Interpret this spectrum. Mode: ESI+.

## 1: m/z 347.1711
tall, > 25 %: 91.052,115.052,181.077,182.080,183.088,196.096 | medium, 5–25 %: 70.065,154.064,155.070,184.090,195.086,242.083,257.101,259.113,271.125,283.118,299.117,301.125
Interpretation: Low-mass fragments fit 70.065 C4H8N+. Retention time: 1.3 min.

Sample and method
Organism or sample type: Antarctic bacteria
Mass spectrometer: Agilent QTOF
Title: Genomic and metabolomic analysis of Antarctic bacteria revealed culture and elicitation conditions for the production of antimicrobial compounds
